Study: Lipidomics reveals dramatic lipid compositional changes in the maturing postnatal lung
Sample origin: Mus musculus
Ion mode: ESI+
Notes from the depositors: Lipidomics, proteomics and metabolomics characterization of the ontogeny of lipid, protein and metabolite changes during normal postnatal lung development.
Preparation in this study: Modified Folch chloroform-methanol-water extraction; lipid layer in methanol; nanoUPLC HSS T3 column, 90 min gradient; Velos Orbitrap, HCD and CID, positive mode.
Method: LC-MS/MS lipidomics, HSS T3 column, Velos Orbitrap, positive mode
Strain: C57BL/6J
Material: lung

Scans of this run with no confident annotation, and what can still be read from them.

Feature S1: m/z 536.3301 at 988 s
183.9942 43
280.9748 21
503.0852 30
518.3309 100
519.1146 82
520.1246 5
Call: Ion formula C26H51NO8P+; adduct and structure open. A better scan would help confirm this. Much of the strong signal is not assigned to this ion.

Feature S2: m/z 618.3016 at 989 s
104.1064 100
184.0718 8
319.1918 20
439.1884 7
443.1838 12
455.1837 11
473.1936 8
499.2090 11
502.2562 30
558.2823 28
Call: Losses from the precursor: C2H4O2 to 558.2823. By mass alone: 104.1064 C5H14NO+. No confident formula. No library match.

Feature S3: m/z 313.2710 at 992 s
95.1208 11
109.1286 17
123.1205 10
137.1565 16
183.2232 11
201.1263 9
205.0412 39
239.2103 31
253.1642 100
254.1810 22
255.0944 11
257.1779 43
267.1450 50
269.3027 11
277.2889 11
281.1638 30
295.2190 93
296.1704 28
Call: Ion formula probably C19H37O3+. A better scan would help confirm this. Much of the strong signal is not assigned to this ion.

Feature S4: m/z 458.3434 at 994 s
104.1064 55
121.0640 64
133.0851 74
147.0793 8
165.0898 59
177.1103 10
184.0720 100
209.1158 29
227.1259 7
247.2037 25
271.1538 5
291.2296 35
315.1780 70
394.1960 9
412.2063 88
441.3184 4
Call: By mass alone: 133.0851 C6H13O3+, 121.0640 C8H9O+, 104.1064 C5H14NO+. No confident formula. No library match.

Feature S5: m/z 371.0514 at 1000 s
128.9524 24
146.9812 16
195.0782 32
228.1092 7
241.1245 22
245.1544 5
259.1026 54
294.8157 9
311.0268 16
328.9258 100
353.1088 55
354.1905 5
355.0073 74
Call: Likely metal adduct ion. A better scan would help confirm this.

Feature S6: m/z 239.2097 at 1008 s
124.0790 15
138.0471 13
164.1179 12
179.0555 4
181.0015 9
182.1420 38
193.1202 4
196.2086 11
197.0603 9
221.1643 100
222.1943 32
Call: Ion formula C14H27N2O+; adduct and structure open. A better scan would help confirm this. Much of the strong signal is not assigned to this ion.

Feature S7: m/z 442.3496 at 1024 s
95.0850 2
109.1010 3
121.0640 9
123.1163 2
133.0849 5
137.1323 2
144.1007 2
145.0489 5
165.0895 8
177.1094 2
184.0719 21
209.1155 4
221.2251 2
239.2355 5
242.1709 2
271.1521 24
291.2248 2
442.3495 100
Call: By mass alone: 145.0489 C6H9O4+, 144.1007 C7H14NO2+, 133.0849 C6H13O3+, 123.1163 C9H15+, 121.0640 C8H9O+, 109.1010 C8H13+, 95.0850 C7H11+. No confident formula. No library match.

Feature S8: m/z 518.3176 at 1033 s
146.9807 63 C2H5NaO4P+
313.2715 34 C19H37O3+
459.2452 100 C21H41NaO7P+ (loss of C3H9N)
518.3178 39 C24H50NNaO7P+ (precursor)
Call: A weak lead: LPC 16:0, C24H50NO7P, [M+Na]+.

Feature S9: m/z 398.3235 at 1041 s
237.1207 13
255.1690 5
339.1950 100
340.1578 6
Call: Ion formula C23H44NO4+; adduct and structure open. A better scan would help confirm this. Much of the strong signal is not assigned to this ion.

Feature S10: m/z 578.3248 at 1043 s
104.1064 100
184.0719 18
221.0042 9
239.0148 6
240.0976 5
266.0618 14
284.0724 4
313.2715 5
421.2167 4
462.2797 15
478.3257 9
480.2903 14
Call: By mass alone: 104.1064 C5H14NO+. Candidate ion formulas, none certain: C29H49NNaO9+ 0.17. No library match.

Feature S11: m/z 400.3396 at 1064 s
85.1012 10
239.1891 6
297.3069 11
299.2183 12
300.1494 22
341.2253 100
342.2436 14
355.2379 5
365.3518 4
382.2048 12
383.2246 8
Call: Ion formula probably C23H46NO4+. A better scan would help confirm this. Much of the strong signal is not assigned to this ion.

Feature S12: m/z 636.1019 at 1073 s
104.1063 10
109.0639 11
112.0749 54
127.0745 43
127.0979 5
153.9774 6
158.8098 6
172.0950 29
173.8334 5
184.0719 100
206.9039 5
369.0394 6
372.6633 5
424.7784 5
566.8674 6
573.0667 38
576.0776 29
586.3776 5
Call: By mass alone: 127.0745 C7H11O2+, 112.0749 C6H10NO+, 109.0639 C7H9O+, 104.1063 C5H14NO+. No confident formula. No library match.

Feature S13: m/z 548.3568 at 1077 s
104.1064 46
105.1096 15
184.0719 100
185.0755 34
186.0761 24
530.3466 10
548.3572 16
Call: A weak lead: LPC 20:3, C28H52NO7P, [M+H]+. What was isolated is the M+2 isotope of that ion.

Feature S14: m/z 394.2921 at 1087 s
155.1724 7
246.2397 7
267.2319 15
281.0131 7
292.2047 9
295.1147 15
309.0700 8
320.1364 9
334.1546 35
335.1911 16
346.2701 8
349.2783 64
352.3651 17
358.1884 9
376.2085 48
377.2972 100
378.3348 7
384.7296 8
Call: Ion formula probably C23H40NO4+. Much of the strong signal is not assigned to this ion.

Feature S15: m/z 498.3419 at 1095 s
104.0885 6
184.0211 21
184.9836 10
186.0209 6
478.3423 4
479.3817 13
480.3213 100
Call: Ion formula probably C24H51NO7P+. What was isolated is the M+2 isotope of that ion.

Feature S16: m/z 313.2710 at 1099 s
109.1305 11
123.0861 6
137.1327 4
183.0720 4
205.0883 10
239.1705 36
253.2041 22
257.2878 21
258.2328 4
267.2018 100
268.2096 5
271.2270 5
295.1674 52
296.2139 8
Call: Ion formula C19H37O3+; adduct and structure open. A better scan would help confirm this. Much of the strong signal is not assigned to this ion.

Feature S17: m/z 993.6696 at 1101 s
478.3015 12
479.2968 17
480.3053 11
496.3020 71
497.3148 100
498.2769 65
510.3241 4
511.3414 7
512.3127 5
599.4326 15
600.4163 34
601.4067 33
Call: Ion formula probably C48H101N2O14P2+. What was isolated is the M+2 isotope of that ion.

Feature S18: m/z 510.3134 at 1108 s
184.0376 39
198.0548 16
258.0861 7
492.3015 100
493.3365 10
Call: Ion formula C24H49NO8P+; adduct and structure open. A better scan would help confirm this.

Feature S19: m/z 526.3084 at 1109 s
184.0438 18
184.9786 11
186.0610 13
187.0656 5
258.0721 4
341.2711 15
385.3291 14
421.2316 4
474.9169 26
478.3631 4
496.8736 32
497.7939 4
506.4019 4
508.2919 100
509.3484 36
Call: Ion formula C24H49NO9P+; adduct and structure open. A better scan would help confirm this.

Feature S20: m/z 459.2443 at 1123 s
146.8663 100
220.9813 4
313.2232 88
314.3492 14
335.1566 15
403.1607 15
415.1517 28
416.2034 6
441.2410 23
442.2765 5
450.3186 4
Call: Ion formula probably C21H41NaO7P+. A better scan would help confirm this.

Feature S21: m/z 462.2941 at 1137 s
95.0849 4 C7H11+
109.1006 4 C8H13+
184.0719 8 C5H15NO4P+
290.2820 100 C20H36N+
308.2924 66 C20H38NO+
388.2582 18 C20H39NO4P+ (loss of C3H6O2)
444.2840 20 C23H43NO5P+ (loss of H2O)
462.2942 19 C23H45NO6P+ (precursor)
Call: Likely the lipid LPE O-18:3 (C23H44NO6P, [M+H]+).

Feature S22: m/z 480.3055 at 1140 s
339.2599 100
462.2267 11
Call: Ion formula C23H47NO7P+; adduct and structure open. A better scan would help confirm this.

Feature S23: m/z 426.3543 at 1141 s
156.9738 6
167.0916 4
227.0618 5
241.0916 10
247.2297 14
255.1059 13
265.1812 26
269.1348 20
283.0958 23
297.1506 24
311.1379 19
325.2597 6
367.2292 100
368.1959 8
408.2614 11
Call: Ion formula probably C25H48NO4+. A better scan would help confirm this. Much of the strong signal is not assigned to this ion.

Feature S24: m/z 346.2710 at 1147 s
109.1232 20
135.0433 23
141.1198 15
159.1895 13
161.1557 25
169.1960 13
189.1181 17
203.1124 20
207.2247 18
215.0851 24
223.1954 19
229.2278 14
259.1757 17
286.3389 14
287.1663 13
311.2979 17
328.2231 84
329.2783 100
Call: Ion formula probably C22H36NO2+. Much of the strong signal is not assigned to this ion.

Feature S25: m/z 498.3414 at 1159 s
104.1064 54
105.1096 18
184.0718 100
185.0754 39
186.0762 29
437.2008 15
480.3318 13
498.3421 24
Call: Losses from the precursor: H2O to 480.3318. By mass alone: 104.1064 C5H14NO+. No confident formula. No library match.
